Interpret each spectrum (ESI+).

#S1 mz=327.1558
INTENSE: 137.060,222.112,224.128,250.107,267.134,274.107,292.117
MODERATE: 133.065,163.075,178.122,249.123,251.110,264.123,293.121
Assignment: Losses from the precursor: C2H4O2 to 267.134. Candidate ion formulas, none certain: C15H23N2O6+ (score 0.44, explains 85%). Observed at 139 s.

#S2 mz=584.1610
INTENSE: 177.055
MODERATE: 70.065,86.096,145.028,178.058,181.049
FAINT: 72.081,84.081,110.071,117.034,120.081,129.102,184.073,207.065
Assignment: Tentative composition C25H30NO15+. Estimated probability 0.87. Observed at 159 s.
Possible structures for C25H26O15 [M+NH4]+ (probability): COc1cc(C=CC(=O)OC(C(=O)O)C(O)C(O)C(OC(=O)c2cc(OC)c(O)c(OC)c2)C(=O)O)ccc1O (in silico) (0.09); COc1cc(C=CC(=O)OC(C(O)C(=O)O)C(O)C(OC(=O)c2cc(OC)c(O)c(OC)c2)C(=O)O)ccc1O (in silico) (0.04); other (0.87)
Fragment ions: 145.028 C9H5O2+; 177.055 C10H9O3+; 181.049 C9H9O4+; 207.065 C11H11O4+

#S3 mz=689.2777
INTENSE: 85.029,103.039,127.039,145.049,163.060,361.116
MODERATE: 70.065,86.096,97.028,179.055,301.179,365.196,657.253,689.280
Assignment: Tentative composition C34H42N4NaO10+. This ion alone may not settle the call. Estimated probability 0.71. Observed at 158 s.
Fragment ions: 70.065 C4H8N+; 85.029 C4H5O2+; 86.096 C5H12N+; 97.028 C5H5O2+; 103.039 C4H7O3+; 127.039 C6H7O3+; 163.060 C6H11O5+; 657.253 C33H38N4NaO9+ (CH4O lost); 689.280 C34H42N4NaO10+ precursor

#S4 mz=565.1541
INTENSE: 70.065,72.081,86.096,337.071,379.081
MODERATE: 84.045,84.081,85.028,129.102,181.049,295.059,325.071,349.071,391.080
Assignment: By mass alone: 86.096 C5H12N+, 85.028 C4H5O2+, 84.081 C5H10N+, 84.045 C4H6NO+, 72.081 C4H10N+, 70.065 C4H8N+. Possible markers: 86.096 (leucine or isoleucine immonium), 84.081 (lysine or pipecolate immonium), 84.045 (glutamate or glutamine fragment). Observed at 140 s.

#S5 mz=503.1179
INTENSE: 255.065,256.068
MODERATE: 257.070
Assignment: The ion is C24H23O12+. Some main peaks are unassigned, so the spectrum may be mixed. Observed at 155 s.

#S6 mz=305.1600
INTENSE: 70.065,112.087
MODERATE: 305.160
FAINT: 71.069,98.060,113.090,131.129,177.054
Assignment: Tentative composition C15H21N4O3+. Estimated probability 0.54. Observed at 133 s.
Possible structures for C15H20N4O3 [M+H]+ (probability): COc1cc(C=CC(=O)NC2CCCN2C(=N)N)ccc1O (in silico) (0.13); other (0.87)
Fragment ions: 70.065 C4H8N+; 112.087 C5H10N3+; 305.160 C15H21N4O3+ precursor

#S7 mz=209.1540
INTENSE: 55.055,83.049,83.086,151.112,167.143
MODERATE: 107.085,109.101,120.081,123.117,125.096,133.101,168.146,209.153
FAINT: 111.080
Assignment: Losses from the precursor: C2H2O to 167.143. Candidate ion formulas, none certain: C13H21O2+ (score 0.84, explains 89%). If C13H21O2+: fragment formulas: 167.143 C11H19O+, 151.112 C10H15O+, 133.101 C10H13+, 125.096 C8H13O+, 123.117 C9H15+, 111.080 C7H11O+, 109.101 C8H13+, 107.085 C8H11+, 83.086 C6H11+, 83.049 C5H7O+, 55.055 C4H7+. Observed at 138 s.

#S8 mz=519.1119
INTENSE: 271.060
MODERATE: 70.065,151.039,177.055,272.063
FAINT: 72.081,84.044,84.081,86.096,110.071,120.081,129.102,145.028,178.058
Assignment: By mass alone: 86.096 C5H12N+, 70.065 C4H8N+. Observed at 135 s.

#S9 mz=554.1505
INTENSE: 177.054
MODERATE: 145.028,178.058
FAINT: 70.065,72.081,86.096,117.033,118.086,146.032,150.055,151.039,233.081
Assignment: Ion C24H28NO14+, likely [M+NH4]+ of C24H24O14; structure open. Estimated probability 0.71. Observed at 145 s.
Possible structures for C24H24O14 [M+NH4]+ (probability): COc1cc(C=CC(=O)OC(C(O)C(=O)O)C(O)C(OC(=O)c2ccc(O)c(OC)c2)C(=O)O)ccc1O (in silico) (0.07); COc1cc(C=CC(=O)OC(C(=O)O)C(O)C(O)C(OC(=O)c2ccc(O)c(OC)c2)C(=O)O)ccc1O (in silico) (0.06); other (0.87)
Fragment ions: 145.028 C9H5O2+; 177.054 C10H9O3+; 233.081 C13H13O4+

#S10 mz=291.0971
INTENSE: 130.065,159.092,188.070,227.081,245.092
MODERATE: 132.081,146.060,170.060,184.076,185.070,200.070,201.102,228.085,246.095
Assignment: [M+H]+ of C14H14N2O5; best candidate, uncertain: Malonyltryptophan, O=C(O)CC(=O)NC(Cc1c[nH]c2ccccc12)C(=O)O. Likely class: Carboxylic acids and derivatives. Estimated probability 0.67. Observed at 143 s.
Possible structures for C14H14N2O5 [M+H]+ (probability): Malonyltryptophan, O=C(O)CC(=O)NC(Cc1c[nH]c2ccccc12)C(=O)O (0.67); other (0.33)
Fragment ions: 130.065 C9H8N+; 132.081 C9H10N+; 146.060 C9H8NO+; 159.092 C10H11N2+; 170.060 C11H8NO+; 184.076 C12H10NO+; 185.070 C11H9N2O+; 188.070 C11H10NO2+; 200.070 C12H10NO2+ (C2H5NO3 lost); 201.102 C12H13N2O+ (C2H2O4 lost); 227.081 C13H11N2O2+ (CH2O2 + H2O lost); 245.092 C13H13N2O3+ (CH2O2 lost)

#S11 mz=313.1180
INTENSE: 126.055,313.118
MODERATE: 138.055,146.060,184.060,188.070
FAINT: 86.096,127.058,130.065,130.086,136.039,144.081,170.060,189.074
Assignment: [M+H]+ of C17H16N2O4; best candidate, uncertain: Calipyridone C, Cc1cc(O)cc(=O)n1C(Cc1c[nH]c2ccccc12)C(=O)O. Estimated probability 0.51. Observed at 134 s.
Possible structures for C17H16N2O4 [M+H]+ (probability): Calipyridone C, Cc1cc(O)cc(=O)n1C(Cc1c[nH]c2ccccc12)C(=O)O (0.51); 2-(2,6-dihydroxyanilino)-3-(1H-indol-3-yl)propanoic acid, O=C(O)C(Cc1c[nH]c2ccccc12)Nc1c(O)cccc1O (0.03); other (0.46)
Fragment ions: 126.055 C6H8NO2+; 130.065 C9H8N+; 136.039 C7H6NO2+; 138.055 C7H8NO2+; 144.081 C10H10N+; 146.060 C9H8NO+; 170.060 C11H8NO+; 184.060 C8H10NO4+; 188.070 C11H10NO2+; 313.118 C17H17N2O4+ precursor

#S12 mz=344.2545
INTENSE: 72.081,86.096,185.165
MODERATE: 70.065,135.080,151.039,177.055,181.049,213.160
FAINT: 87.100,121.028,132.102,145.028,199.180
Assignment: Tentatively Val-Leu-Ile, CCC(C)C(NC(=O)C(CC(C)C)NC(=O)C(N)C(C)C)C(=O)O or a related isomer (C17H33N3O4, [M+H]+). Estimated probability 0.51. Observed at 143 s.
Possible structures for C17H33N3O4 [M+H]+ (probability): Val-Ile-Ile, CCC(C)C(NC(=O)C(NC(=O)C(N)C(C)C)C(C)CC)C(=O)O (0.06); Val-Ile-Leu, CCC(C)C(NC(=O)C(N)C(C)C)C(=O)NC(CC(C)C)C(=O)O (0.04); Val-Leu-Ile, CCC(C)C(NC(=O)C(CC(C)C)NC(=O)C(N)C(C)C)C(=O)O (0.03); other (0.87)
Fragment ions: 70.065 C4H8N+; 72.081 C4H10N+; 86.096 C5H12N+; 121.028 C7H5O2+; 132.102 C6H14NO2+; 135.080 C9H11O+; 145.028 C9H5O2+; 151.039 C8H7O3+; 177.055 C10H9O3+; 181.049 C9H9O4+; 185.165 C10H21N2O+; 199.180 C11H23N2O+; 213.160 C11H21N2O2+

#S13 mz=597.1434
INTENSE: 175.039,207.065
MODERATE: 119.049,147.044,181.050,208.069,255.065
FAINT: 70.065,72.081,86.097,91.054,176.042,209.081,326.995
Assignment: Tentative composition C26H29O16+. Estimated probability 0.79. Observed at 154 s.
Fragment ions: 91.054 C7H7+; 119.049 C8H7O+; 147.044 C9H7O2+; 175.039 C10H7O3+; 181.050 C9H9O4+; 207.065 C11H11O4+; 209.081 C11H13O4+; 255.065 C15H11O4+

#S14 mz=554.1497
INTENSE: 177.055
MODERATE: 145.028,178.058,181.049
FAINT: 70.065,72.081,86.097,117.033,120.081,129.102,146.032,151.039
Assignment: Ion C24H28NO14+, likely [M+NH4]+ of C24H24O14; structure open. Estimated probability 0.72. Observed at 165 s.
Possible structures for C24H24O14 [M+NH4]+ (probability): COc1cc(C=CC(=O)OC(C(O)C(=O)O)C(O)C(OC(=O)c2ccc(O)c(OC)c2)C(=O)O)ccc1O (in silico) (0.07); COc1cc(C=CC(=O)OC(C(=O)O)C(O)C(O)C(OC(=O)c2ccc(O)c(OC)c2)C(=O)O)ccc1O (in silico) (0.06); other (0.87)
Fragment ions: 145.028 C9H5O2+; 151.039 C8H7O3+; 177.055 C10H9O3+; 181.049 C9H9O4+

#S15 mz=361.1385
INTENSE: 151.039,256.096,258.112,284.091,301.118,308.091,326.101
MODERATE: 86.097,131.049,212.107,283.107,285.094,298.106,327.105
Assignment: Tentative composition C18H21N2O6+. This spectrum alone may not be enough to confirm it. Estimated probability 0.68. Observed at 145 s.
Fragment ions: 86.097 C5H12N+; 131.049 C9H7O+; 151.039 C8H7O3+; 212.107 C14H14NO+; 256.096 C15H14NO3+; 258.112 C15H16NO3+; 283.107 C16H15N2O3+ (C2H6O3 lost); 284.091 C16H14NO4+ (C2H7NO2 lost); 298.106 C17H16NO4+ (CH5NO2 lost); 301.118 C16H17N2O4+ (C2H4O2 lost); 308.091 C18H14NO4+ (2 H2O + NH3 lost); 326.101 C18H16NO5+ (H2O + NH3 lost)

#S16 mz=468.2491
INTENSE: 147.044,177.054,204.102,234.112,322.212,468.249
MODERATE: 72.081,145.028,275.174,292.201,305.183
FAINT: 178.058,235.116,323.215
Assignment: Tentatively COc1cc(C=CC(=O)NCCCCN(CCCN)C(=O)C=Cc2ccc(O)cc2)ccc1O or a related isomer (C26H33N3O5, [M+H]+). Likely class: Cinnamic acids and derivatives. Estimated probability 0.53. Observed at 150 s.
Possible structures for C26H33N3O5 [M+H]+ (probability): COc1cc(C=CC(=O)NCCCCN(CCCN)C(=O)C=Cc2ccc(O)cc2)ccc1O (0.12); COc1cc(C=CC(=O)NCCCCNCCCNC(=O)C=Cc2ccc(O)cc2)ccc1O (0.11); COc1cc(C=CC(=O)N(CCCCN)CCCNC(=O)C=Cc2ccc(O)cc2)ccc1O (0.10); COc1cc(C=CC(=O)NCCCNCCCCNC(=O)C=Cc2ccc(O)cc2)ccc1O (0.05); other (0.62)
Fragment ions: 72.081 C4H10N+; 145.028 C9H5O2+; 147.044 C9H7O2+; 177.054 C10H9O3+; 204.102 C12H14NO2+; 234.112 C13H16NO3+; 275.174 C16H23N2O2+; 292.201 C16H26N3O2+; 322.212 C17H28N3O3+; 468.249 C26H34N3O5+ precursor

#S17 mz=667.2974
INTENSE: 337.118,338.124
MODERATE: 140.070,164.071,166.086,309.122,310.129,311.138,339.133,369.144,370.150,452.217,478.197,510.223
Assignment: Ion C34H43N4O10+, likely [M+H]+ of C34H42N4O10; structure open. Estimated probability 0.70. Observed at 158 s.
Fragment ions: 140.070 C7H10NO2+; 164.071 C9H10NO2+; 166.086 C9H12NO2+; 309.122 C18H17N2O3+; 310.129 C15H20NO6+; 311.138 C18H19N2O3+; 337.118 C19H17N2O4+; 339.133 C19H19N2O4+; 369.144 C20H21N2O5+; 452.217 C25H30N3O5+; 478.197 C26H28N3O6+; 510.223 C27H32N3O7+

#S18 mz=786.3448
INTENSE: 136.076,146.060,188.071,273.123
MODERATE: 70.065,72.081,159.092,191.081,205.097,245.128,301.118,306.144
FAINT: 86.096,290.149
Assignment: By mass alone: 159.092 C10H11N2+, 86.096 C5H12N+, 72.081 C4H10N+, 70.065 C4H8N+. Possible markers: 159.092 (tryptophan immonium), 70.065 (proline immonium). Observed at 158 s.

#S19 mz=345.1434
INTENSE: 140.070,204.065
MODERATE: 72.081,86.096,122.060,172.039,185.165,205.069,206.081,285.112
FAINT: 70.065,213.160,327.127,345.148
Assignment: Tentative composition C18H21N2O5+. This ion alone may not settle the call. Estimated probability 0.55. Observed at 147 s.
Fragment ions: 70.065 C4H8N+; 72.081 C4H10N+; 86.096 C5H12N+; 122.060 C7H8NO+; 140.070 C7H10NO2+; 172.039 C10H6NO2+; 204.065 C11H10NO3+; 206.081 C11H12NO3+; 285.112 C17H17O4+ (CH4N2O lost); 345.148 C18H21N2O5+ precursor

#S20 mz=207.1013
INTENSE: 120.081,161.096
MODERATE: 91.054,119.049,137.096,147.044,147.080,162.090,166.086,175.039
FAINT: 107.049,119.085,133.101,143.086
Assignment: Losses from the precursor: CH2O2 to 161.096, C2H4O2 to 147.080. By mass alone: 143.086 C11H11+, 133.101 C10H13+, 119.085 C9H11+, 91.054 C7H7+. Observed at 135 s.

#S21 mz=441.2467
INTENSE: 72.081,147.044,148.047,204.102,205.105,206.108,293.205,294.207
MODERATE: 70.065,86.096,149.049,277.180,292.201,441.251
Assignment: By mass alone: 86.096 C5H12N+, 72.081 C4H10N+, 70.065 C4H8N+. Possible markers: 86.096 (leucine or isoleucine immonium), 70.065 (proline immonium). Observed at 147 s.

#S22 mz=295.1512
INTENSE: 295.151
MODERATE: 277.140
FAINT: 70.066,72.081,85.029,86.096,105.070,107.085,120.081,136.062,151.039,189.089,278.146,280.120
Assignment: Losses from the precursor: H2O to 277.140. By mass alone: 120.081 C8H10N+, 107.085 C8H11+, 105.070 C8H9+, 86.096 C5H12N+, 85.029 C4H5O2+, 72.081 C4H10N+, 70.066 C4H8N+. Possible markers: 120.081 (phenylalanine immonium), 86.096 (leucine or isoleucine immonium), 70.066 (proline immonium). Observed at 160 s.

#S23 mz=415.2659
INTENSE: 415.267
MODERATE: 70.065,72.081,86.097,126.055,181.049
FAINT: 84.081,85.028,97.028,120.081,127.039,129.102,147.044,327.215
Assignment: By mass alone: 120.081 C8H10N+, 86.097 C5H12N+, 85.028 C4H5O2+, 84.081 C5H10N+, 72.081 C4H10N+, 70.065 C4H8N+. Possible markers: 120.081 (phenylalanine immonium), 86.097 (leucine or isoleucine immonium), 84.081 (lysine or pipecolate immonium). Observed at 147 s.

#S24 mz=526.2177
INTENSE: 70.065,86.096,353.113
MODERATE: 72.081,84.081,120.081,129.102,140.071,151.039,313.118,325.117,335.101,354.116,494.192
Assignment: Tentative composition C27H32N3O8+. Estimated probability 0.53. Observed at 166 s.
Fragment ions: 70.065 C4H8N+; 72.081 C4H10N+; 84.081 C5H10N+; 86.096 C5H12N+; 120.081 C8H10N+; 129.102 C6H13N2O+; 140.071 C7H10NO2+; 151.039 C8H7O3+; 313.118 C17H17N2O4+; 325.117 C18H17N2O4+; 335.101 C19H15N2O4+; 353.113 C19H17N2O5+; 494.192 C26H28N3O7+ (CH4O lost)

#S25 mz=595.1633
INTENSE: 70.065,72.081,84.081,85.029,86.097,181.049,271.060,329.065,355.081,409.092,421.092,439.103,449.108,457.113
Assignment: Losses from the precursor: C6H10O4 to 449.108, C12H20O10 to 271.060. By mass alone: 86.097 C5H12N+, 85.029 C4H5O2+, 84.081 C5H10N+, 72.081 C4H10N+, 70.065 C4H8N+. Possible markers: 86.097 (leucine or isoleucine immonium), 84.081 (lysine or pipecolate immonium), 70.065 (proline immonium). Observed at 135 s.

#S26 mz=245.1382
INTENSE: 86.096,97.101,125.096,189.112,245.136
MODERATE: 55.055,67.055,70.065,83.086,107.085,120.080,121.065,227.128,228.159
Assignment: Losses from the precursor: H2O to 227.128, C6H10O5 to 83.086. By mass alone: 120.080 C8H10N+, 107.085 C8H11+, 97.101 C7H13+, 86.096 C5H12N+, 83.086 C6H11+, 70.065 C4H8N+, 67.055 C5H7+, 55.055 C4H7+. Possible markers: 120.080 (phenylalanine immonium), 86.096 (leucine or isoleucine immonium), 70.065 (proline immonium). Observed at 150 s.

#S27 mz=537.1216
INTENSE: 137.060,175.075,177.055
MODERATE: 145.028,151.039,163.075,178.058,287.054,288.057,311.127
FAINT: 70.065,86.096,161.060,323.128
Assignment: By mass alone: 86.096 C5H12N+, 70.065 C4H8N+. Observed at 159 s.

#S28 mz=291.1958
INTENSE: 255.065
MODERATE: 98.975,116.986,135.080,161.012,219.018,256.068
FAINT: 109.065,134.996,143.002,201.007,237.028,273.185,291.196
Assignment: The ion is C18H27O3+. This scan alone may not settle the call. Some main peaks are unassigned, so the spectrum may be mixed. Observed at 153 s.

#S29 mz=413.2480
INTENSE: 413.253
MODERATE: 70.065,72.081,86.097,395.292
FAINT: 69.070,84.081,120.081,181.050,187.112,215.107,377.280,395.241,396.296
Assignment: By mass alone: 120.081 C8H10N+, 86.097 C5H12N+, 84.081 C5H10N+, 72.081 C4H10N+, 70.065 C4H8N+, 69.070 C5H9+. Possible markers: 120.081 (phenylalanine immonium), 86.097 (leucine or isoleucine immonium), 84.081 (lysine or pipecolate immonium). Observed at 162 s.

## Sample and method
Source: Mus musculus
Instrument: Q Exactive
Preparation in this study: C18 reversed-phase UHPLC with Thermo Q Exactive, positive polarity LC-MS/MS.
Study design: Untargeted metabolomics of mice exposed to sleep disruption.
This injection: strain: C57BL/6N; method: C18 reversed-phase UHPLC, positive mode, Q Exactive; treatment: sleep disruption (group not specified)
Project: ONR MouseStudy
Repository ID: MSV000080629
